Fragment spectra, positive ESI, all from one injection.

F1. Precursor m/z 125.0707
82.0532	100.0
83.0610	99.2 = C4H7N2+ (C2H2O lost)
123.0800	12.0
85.0405	5.1 = C3H5N2O+ (C3H4 lost)
107.0614	4.9 = C6H7N2+ (H2O lost)
84.0650	4.8
Interpretation: Likely formula C6H8N2O ([M+H]+, ion C6H9N2O+). (p = 0.85). RT = 723 s

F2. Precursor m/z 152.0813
111.0795	100.0
110.0716	62.0 = C5H8N3+ (C2H2O lost)
152.0818	24.9 = C7H10N3O+ (precursor)
124.0872	18.5 = C6H10N3+ (CO lost)
69.9931	11.9
83.0610	7.6 = C4H7N2+ (C3H3NO lost)
135.0793	6.8
94.0530	6.0
150.0663	5.4
111.0558	4.8 = C5H7N2O+ (C2H3N lost)
Interpretation: Ion formula probably C7H10N3O+. (p = 0.80). RT = 723 s

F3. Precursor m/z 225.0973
137.0822	100.0 = C6H9N4+ (C3H4O3 lost)
179.0927	87.8 = C8H11N4O+ (CH2O2 lost)
165.0771	67.3 = C7H9N4O+ (C2H4O2 lost)
113.0825	62.8 = C4H9N4+
183.0877	46.8 = C7H11N4O2+ (C2H2O lost)
155.0927	26.8 = C6H11N4O+ (C3H2O2 lost)
141.0771	24.3 = C5H9N4O+ (C4H4O2 lost)
197.1031	20.6 = C8H13N4O2+ (CO lost)
95.0609	17.3 = C5H7N2+
161.0845	12.6
Interpretation: Likely formula C9H12N4O3 ([M+H]+, ion C9H13N4O3+). (p = 0.85). RT = 722 s

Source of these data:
Source given for the study: Law enforcement seizures, Powder
Material: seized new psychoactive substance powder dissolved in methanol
Extract: methanol
Data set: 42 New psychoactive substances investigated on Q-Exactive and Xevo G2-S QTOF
